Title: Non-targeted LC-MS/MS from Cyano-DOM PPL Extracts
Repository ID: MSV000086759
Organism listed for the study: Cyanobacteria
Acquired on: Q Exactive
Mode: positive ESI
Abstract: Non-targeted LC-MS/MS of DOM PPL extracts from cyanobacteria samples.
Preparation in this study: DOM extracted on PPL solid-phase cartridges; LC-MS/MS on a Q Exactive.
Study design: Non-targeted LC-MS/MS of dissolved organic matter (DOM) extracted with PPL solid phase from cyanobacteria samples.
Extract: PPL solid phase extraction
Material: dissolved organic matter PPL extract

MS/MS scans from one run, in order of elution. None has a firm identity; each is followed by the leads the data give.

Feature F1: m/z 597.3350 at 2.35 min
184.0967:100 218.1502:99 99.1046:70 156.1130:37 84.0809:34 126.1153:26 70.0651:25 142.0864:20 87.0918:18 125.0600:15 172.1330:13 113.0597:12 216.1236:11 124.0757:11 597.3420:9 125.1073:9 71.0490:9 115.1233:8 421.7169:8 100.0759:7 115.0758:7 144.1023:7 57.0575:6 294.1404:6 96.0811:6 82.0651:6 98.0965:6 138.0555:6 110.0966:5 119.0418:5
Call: By mass alone: 156.1130 C7H14N3O+, 144.1023 C7H14NO2+, 138.0555 C7H8NO2+, 125.1073 C7H13N2+, 125.0600 C7H9O2+, 115.1233 C6H15N2+, 115.0758 C6H11O2+, 110.0966 C7H12N+, 100.0759 C5H10NO+, 98.0965 C6H12N+, 96.0811 C6H10N+, 87.0918 C4H11N2+, 84.0809 C5H10N+, 82.0651 C5H8N+, 70.0651 C4H8N+. Commonly read as 84.0809 (lysine or pipecolate immonium), 70.0651 (proline immonium), though other structures fit.

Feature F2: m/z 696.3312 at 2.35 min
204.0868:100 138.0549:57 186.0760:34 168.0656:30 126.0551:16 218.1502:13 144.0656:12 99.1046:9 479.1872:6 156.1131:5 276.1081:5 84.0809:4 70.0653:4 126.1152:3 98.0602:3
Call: Tentative composition C28H50N5O15+.
Fragment ions: 479.1872: C19H31N2O12+; 218.1502: C9H20N3O3+; 204.0868: C8H14NO5+; 186.0760: C8H12NO4+; 168.0656: C8H10NO3+; 156.1131: C7H14N3O+; 144.0656: C6H10NO3+; 138.0549: C7H8NO2+; 126.0551: C6H8NO2+; 84.0809: C5H10N+; 70.0653: C4H8N+

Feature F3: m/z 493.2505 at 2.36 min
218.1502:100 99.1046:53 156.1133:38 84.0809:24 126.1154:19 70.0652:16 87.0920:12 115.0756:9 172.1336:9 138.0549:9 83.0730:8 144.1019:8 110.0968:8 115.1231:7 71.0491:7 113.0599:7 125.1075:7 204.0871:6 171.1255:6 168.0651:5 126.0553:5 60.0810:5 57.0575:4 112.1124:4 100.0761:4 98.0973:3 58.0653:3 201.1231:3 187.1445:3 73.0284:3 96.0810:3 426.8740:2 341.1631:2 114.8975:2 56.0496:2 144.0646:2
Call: Tentative composition C20H37N4O10+. Another ion of the same compound would help confirm this.
Fragment ions: 218.1502: C9H20N3O3+; 204.0871: C8H14NO5+; 172.1336: C9H18NO2+; 168.0651: C8H10NO3+; 156.1133: C7H14N3O+; 144.1019: C7H14NO2+; 138.0549: C7H8NO2+; 126.0553: C6H8NO2+; 125.1075: C7H13N2+; 115.1231: C6H15N2+; 115.0756: C6H11O2+; 113.0599: C6H9O2+; 112.1124: C7H14N+; 110.0968: C7H12N+; 87.0920: C4H11N2+; 84.0809: C5H10N+; 71.0491: C4H7O+; 70.0652: C4H8N+; 60.0810: C3H10N+

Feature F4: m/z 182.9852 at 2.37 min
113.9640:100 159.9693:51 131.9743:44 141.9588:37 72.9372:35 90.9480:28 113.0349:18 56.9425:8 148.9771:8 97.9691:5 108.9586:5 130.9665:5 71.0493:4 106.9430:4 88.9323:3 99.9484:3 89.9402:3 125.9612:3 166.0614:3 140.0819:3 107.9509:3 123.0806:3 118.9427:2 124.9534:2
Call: Likely inorganic or metal-containing ion.

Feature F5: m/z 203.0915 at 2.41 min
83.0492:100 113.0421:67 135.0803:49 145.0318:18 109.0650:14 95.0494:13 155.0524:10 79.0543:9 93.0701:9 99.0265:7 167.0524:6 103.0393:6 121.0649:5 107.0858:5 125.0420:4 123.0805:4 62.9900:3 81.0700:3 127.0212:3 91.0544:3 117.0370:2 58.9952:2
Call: Ion formula C9H15O5+; adduct and structure open. A better scan would help confirm this.

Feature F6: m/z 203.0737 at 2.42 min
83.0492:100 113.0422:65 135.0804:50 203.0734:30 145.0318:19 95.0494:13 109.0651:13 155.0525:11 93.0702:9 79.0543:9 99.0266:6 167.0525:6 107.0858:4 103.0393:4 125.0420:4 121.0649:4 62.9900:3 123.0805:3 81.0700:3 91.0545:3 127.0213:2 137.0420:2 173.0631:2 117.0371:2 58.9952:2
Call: Candidate ion formulas, none certain: C9H15O3S+ (score 0.88, explains 100%). Assuming C9H15O3S+: assigned ions: 167.0525 C9H11OS+, 155.0525 C8H11OS+, 145.0318 C6H9O2S+, 135.0804 C9H11O+, 125.0420 C7H9S+, 113.0422 C6H9S+, 109.0651 C7H9O+, 107.0858 C8H11+, 103.0393 C4H7O3+, 99.0266 C5H7S+, 95.0494 C6H7O+, 93.0702 C7H9+, 83.0492 C5H7O+, 79.0543 C6H7+.

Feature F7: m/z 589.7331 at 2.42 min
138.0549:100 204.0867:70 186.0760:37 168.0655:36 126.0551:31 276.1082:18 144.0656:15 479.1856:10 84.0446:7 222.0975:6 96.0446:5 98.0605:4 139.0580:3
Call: By mass alone: 144.0656 C6H10NO3+, 96.0446 C5H6NO+, 84.0446 C4H6NO+.

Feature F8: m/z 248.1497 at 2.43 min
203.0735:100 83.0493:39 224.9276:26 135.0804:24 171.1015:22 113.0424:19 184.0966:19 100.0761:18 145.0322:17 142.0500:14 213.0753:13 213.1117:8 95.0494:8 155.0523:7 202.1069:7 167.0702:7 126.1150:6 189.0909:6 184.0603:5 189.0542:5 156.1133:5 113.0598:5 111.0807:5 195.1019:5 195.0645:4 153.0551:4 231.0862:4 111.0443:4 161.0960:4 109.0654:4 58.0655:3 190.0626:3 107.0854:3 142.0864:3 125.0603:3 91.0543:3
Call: Tentative composition C11H22NO5+. Some main peaks are unassigned, so the spectrum may be mixed.

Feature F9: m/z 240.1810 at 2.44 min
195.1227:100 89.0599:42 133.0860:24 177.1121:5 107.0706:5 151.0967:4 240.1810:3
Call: Likely 3,6,9,12-Tetraoxatetradecan-1-ol, CCOCCOCCOCCOCCO (C10H22O5, [M+NH4]+).
Possible structures for C10H22O5 [M+NH4]+ (probability): 3,6,9,12-Tetraoxatetradecan-1-ol, CCOCCOCCOCCOCCO (0.73); not listed (0.27)
Fragment ions: 240.1810: C10H26NO5+ (precursor); 195.1227: C8H19O5+ (C2H7N lost); 177.1121: C8H17O4+ (C2H9NO lost); 107.0706: C4H11O3+ (*OCCOCCO); 89.0599: C4H9O2+ (C6H17NO3 lost)

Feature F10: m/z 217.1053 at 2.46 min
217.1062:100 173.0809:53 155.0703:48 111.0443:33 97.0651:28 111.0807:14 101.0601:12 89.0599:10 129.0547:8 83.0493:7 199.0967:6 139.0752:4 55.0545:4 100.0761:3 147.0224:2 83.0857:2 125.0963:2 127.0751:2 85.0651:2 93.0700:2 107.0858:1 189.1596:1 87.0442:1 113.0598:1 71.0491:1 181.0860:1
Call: Likely Azimexon, CC(C)(N1CC1C#N)N1CC1C(N)=O (C9H14N4O, [M+Na]+). A better scan would help confirm this.
Possible structures for C9H14N4O [M+Na]+ (probability): Azimexon, CC(C)(N1CC1C#N)N1CC1C(N)=O (0.71); not listed (0.29)
Fragment ions: 217.1062: C9H14N4NaO+ (precursor); 199.0967: C9H12N4Na+ (H2O lost); 173.0809: C7H10N4Na+ (C2H4O lost); 129.0547: C7H8NNa+•; 111.0807: C7H11O+ (C2H3N4Na lost); 100.0761: C5H10NO+ (C4H4N3Na lost); 97.0651: C6H9O+ (C3H5N4Na lost); 83.0493: C5H7O+ (C4H7N4Na lost); 55.0545: C4H7+ (C5H7N4NaO lost)

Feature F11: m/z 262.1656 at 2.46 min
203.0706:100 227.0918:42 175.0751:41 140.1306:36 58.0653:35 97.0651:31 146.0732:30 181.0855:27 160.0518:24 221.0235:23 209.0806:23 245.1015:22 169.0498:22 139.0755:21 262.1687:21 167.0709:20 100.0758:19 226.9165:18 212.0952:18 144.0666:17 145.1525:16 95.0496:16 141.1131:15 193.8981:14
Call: Tentative composition C12H24NO5+. A better scan would help confirm this.

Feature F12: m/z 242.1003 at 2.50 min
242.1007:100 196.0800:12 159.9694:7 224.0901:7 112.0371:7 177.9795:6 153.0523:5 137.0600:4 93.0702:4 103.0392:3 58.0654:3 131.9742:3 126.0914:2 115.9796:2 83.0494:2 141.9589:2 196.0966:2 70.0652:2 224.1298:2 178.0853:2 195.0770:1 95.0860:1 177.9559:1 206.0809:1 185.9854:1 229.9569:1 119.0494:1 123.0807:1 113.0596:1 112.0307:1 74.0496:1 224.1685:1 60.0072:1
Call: Tentative composition C9H17NNaO5+.

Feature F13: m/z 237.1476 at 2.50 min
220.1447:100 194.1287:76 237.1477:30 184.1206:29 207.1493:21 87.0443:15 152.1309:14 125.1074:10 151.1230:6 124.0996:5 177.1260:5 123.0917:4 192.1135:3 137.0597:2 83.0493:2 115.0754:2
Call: By mass alone: 87.0443 C4H7O2+.

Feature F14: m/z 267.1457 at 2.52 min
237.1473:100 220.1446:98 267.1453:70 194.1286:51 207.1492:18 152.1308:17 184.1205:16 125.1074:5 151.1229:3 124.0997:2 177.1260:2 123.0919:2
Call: Candidate ion formulas, none certain: C12H19N4O3+ (score 0.70, explains 100%). The first would be C12H18N4O3 as [M+H]+. Assuming C12H19N4O3+: peaks explained: 194.1286 C10H16N3O+, 125.1074 C7H13N2+.

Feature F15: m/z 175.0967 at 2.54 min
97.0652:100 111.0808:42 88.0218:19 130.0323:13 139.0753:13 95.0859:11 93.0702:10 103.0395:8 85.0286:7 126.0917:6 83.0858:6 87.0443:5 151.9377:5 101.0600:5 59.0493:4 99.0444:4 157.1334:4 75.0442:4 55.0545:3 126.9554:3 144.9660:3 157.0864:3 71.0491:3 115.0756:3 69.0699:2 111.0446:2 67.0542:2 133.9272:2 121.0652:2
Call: Likely formula C8H14O4 ([M+H]+, ion C8H15O4+).
Fragment ions: 139.0753: C8H11O2+ (2 H2O lost); 111.0808: C7H11O+ (CH2O2 + H2O lost); 103.0395: C4H7O3+ (C4H8O lost); 101.0600: C5H9O2+ (C3H6O2 lost); 97.0652: C6H9O+ (C2H6O3 lost); 95.0859: C7H11+ (CH4O4 lost); 93.0702: C7H9+ (CH6O4 lost); 87.0443: C4H7O2+ (C4H8O2 lost); 85.0286: C4H5O2+ (C4H10O2 lost); 83.0858: C6H11+ (C2H4O4 lost)

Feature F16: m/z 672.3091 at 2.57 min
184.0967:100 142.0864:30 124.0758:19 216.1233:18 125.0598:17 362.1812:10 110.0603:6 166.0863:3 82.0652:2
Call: Likely formula C28H49NO17 ([M+H]+, ion C28H50NO17+). Likely class: Organooxygen compounds.
Fragment ions: 362.1812: C16H28NO8+; 216.1233: C10H18NO4+; 184.0967: C9H14NO3+; 142.0864: C7H12NO2+; 125.0598: C7H9O2+; 124.0758: C7H10NO+; 110.0603: C6H8NO+
